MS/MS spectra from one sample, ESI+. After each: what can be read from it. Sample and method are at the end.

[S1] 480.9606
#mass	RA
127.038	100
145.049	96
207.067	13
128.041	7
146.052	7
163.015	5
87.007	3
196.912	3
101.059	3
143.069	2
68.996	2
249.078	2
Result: By mass alone: 145.049 C6H9O4+, 127.038 C6H7O3+. No confident formula. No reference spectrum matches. Observed at 6.9 min.

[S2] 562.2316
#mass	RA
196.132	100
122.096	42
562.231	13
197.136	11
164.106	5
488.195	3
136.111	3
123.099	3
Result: By mass alone: 164.106 C10H14NO+, 122.096 C8H12N+. Tentative formulas, best first: C34H32N3O5+ (78% of fragment height). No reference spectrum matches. Observed at 7.0 min.

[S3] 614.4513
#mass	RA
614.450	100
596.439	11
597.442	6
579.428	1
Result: Best ion formula, uncertain: C36H60N3O5+. Estimated probability 0.83. Observed at 7.1 min.
Fragment ions: 596.439: C36H58N3O4+ (H2O lost); 614.450: C36H60N3O5+ (precursor)

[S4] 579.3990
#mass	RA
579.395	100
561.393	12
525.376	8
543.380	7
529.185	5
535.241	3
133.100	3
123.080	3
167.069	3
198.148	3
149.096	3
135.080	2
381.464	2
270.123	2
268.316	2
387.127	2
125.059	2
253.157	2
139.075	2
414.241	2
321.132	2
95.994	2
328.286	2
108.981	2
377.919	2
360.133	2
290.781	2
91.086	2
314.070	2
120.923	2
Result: By mass alone: 135.080 C9H11O+, 133.100 C10H13+, 125.059 C7H9O2+, 123.080 C8H11O+, 91.086 C3H11N2O+. No confident formula. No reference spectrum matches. Observed at 7.2 min.

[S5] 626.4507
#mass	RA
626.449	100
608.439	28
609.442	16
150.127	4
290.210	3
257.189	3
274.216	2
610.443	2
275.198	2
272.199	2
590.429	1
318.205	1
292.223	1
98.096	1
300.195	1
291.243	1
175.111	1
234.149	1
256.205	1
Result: Best ion formula, uncertain: C37H60N3O5+. Estimated probability 0.69. Observed at 7.2 min.
Fragment ions: 150.127: C10H16N+; 257.189: C18H25O+; 272.199: C18H26NO+; 274.216: C18H28NO+; 275.198: C18H27O2+; 290.210: C18H28NO2+; 318.205: C19H28NO3+; 590.429: C37H56N3O3+ (2 H2O lost); 608.439: C37H58N3O4+ (H2O lost); 626.449: C37H60N3O5+ (precursor)

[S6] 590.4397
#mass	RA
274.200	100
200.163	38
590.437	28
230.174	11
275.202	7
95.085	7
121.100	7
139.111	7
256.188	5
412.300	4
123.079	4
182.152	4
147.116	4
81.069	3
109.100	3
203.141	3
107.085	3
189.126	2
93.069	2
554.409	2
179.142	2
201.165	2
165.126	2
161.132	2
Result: Best ion formula, uncertain: C35H60NO6+. Estimated probability 0.84. Observed at 7.2 min.
Fragment ions: 95.085: C7H11+; 121.100: C9H13+; 123.079: C8H11O+; 139.111: C9H15O+; 200.163: C11H22NO2+; 230.174: C12H24NO3+; 274.200: C14H28NO4+; 590.437: C35H60NO6+ (precursor)

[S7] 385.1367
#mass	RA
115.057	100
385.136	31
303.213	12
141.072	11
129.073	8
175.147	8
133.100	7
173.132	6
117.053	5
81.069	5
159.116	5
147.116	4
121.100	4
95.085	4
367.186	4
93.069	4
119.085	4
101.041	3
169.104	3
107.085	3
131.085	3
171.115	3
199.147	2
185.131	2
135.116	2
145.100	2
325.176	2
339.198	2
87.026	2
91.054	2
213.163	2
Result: By mass alone: 173.132 C13H17+, 133.100 C10H13+. No confident formula. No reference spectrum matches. Observed at 7.2 min.

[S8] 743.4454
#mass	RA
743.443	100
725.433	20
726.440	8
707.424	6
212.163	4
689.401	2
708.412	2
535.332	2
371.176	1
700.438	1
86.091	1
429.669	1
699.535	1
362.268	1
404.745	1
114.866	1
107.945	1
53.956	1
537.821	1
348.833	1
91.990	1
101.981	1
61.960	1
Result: Best ion formula, uncertain: C41H63N2O10+. Estimated probability 0.60. Observed at 7.3 min.
Fragment ions: 101.981: C2NO4+; 212.163: C12H22NO2+; 362.268: C22H36NO3+; 700.438: C40H62NO9+ (HNCO lost); 707.424: C41H59N2O8+ (2 H2O lost); 725.433: C41H61N2O9+ (H2O lost); 726.440: C41H62N2O9+•; 743.443: C41H63N2O10+ (precursor)

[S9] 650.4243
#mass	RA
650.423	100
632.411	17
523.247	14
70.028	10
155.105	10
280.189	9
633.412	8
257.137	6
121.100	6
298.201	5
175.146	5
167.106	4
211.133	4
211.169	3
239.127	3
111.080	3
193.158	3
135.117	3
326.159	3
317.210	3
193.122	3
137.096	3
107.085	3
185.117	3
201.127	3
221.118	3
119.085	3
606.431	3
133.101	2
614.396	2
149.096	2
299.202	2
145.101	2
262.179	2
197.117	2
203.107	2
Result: Best ion formula, uncertain: C36H60NO9+. Estimated probability 0.61. Observed at 7.3 min.
Fragment ions: 70.028: C3H4NO+; 107.085: C8H11+; 111.080: C7H11O+; 119.085: C9H11+; 121.100: C9H13+; 133.101: C10H13+; 135.117: C10H15+; 137.096: C9H13O+; 145.101: C11H13+; 155.105: C9H15O2+; 167.106: C10H15O2+; 175.146: C13H19+; 185.117: C10H17O3+; 193.158: C13H21O+; 197.117: C11H17O3+; 201.127: C14H17O+; 221.118: C16H15N+•; 239.127: C13H19O4+; 257.137: C13H21O5+; 262.179: C16H24NO2+; 280.189: C16H26NO3+; 317.210: C20H29O3+; 606.431: C35H60NO7+ (CO2 lost); 632.411: C36H58NO8+ (H2O lost); 650.423: C36H60NO9+ (precursor)

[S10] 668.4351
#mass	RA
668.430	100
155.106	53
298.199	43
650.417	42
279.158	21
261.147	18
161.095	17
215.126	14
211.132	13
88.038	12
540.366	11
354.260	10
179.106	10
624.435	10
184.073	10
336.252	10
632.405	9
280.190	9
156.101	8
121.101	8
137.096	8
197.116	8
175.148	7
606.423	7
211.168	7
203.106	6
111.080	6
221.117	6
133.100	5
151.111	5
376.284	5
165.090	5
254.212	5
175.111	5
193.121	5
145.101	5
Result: Best ion formula, uncertain: C36H62NO10+. Estimated probability 0.82. Observed at 7.3 min.
Fragment ions: 88.038: C3H6NO2+; 111.080: C7H11O+; 121.101: C9H13+; 133.100: C10H13+; 137.096: C9H13O+; 145.101: C11H13+; 151.111: C10H15O+; 155.106: C9H15O2+; 156.101: C8H14NO2+; 161.095: C11H13O+; 165.090: C10H13O2+; 175.111: C12H15O+; 175.148: C13H19+; 179.106: C11H15O2+; 184.073: C9H12O4+•; 193.121: C12H17O2+; 197.116: C11H17O3+; 203.106: C13H15O2+; 211.132: C12H19O3+; 211.168: C13H23O2+; 215.126: C11H19O4+; 261.147: C16H21O3+; 279.158: C16H23O4+; 298.199: C16H28NO4+; 336.252: C20H34NO3+; 540.366: C33H50NO5+; 668.430: C36H62NO10+ (precursor)

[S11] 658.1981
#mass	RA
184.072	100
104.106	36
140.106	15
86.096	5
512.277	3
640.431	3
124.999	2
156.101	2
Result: By mass alone: 140.106 C8H14NO+, 104.106 C5H14NO+, 86.096 C5H12N+. Commonly read as 104.106 (choline), though other structures fit. No confident formula. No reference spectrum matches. Observed at 7.4 min.

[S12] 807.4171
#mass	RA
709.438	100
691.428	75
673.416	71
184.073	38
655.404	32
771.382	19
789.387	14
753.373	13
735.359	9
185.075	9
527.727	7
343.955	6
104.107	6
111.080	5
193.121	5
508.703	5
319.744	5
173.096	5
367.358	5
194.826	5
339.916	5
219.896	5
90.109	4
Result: Losses from the precursor: H3PO4 to 709.438. By mass alone: 111.080 C7H11O+, 104.107 C5H14NO+. No confident formula. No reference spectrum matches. Observed at 7.4 min.

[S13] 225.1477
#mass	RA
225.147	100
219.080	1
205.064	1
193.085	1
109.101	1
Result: Best ion formula, uncertain: C13H21O3+. Observed at 7.4 min.

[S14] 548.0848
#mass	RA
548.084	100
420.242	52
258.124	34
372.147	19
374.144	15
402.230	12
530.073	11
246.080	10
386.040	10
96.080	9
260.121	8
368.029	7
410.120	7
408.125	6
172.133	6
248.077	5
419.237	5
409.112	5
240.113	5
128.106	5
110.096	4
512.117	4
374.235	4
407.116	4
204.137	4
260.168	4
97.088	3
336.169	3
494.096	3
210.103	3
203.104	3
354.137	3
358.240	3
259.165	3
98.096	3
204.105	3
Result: Losses from the precursor: H2O to 530.073. By mass alone: 172.133 C9H18NO2+, 128.106 C7H14NO+, 110.096 C7H12N+, 98.096 C6H12N+, 96.080 C6H10N+. No confident formula. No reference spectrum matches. Observed at 7.5 min.

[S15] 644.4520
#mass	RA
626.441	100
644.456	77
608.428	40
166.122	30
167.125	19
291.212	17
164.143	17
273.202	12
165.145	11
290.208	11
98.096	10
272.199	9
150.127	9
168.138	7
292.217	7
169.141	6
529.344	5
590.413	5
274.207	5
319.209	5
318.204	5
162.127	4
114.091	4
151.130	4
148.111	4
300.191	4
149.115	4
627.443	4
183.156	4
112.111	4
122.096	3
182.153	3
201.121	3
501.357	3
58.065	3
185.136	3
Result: Best ion formula, uncertain: C37H60N3O6+. What was isolated is the M+2 isotope of that ion. Observed at 7.5 min.

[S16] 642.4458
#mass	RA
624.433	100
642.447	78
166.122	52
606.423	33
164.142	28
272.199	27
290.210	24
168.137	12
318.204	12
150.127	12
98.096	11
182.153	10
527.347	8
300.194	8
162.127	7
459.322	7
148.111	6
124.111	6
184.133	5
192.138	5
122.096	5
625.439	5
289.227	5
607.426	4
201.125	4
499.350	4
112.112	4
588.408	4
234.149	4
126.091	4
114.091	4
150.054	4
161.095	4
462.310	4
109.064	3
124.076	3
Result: Ion C37H60N3O6+, likely [M+H]+ of C37H59N3O6; structure open. Estimated probability 0.70. Observed at 7.6 min.
Fragment ions: 98.096: C6H12N+; 112.112: C7H14N+; 122.096: C8H12N+; 124.111: C8H14N+; 126.091: C7H12NO+; 148.111: C10H14N+; 150.127: C10H16N+; 162.127: C11H16N+; 164.142: C11H18N+; 166.122: C10H16NO+; 168.137: C10H18NO+; 182.153: C11H20NO+; 184.133: C10H18NO2+; 192.138: C12H18NO+; 272.199: C18H26NO+; 290.210: C18H28NO2+; 300.194: C19H26NO2+; 318.204: C19H28NO3+; 499.350: C30H47N2O4+; 606.423: C37H56N3O4+ (2 H2O lost); 624.433: C37H58N3O5+ (H2O lost); 642.447: C37H60N3O6+ (precursor)

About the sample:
Source given for the study: environmental samples
Acquired on: LTQ Orbitrap Elite
Material: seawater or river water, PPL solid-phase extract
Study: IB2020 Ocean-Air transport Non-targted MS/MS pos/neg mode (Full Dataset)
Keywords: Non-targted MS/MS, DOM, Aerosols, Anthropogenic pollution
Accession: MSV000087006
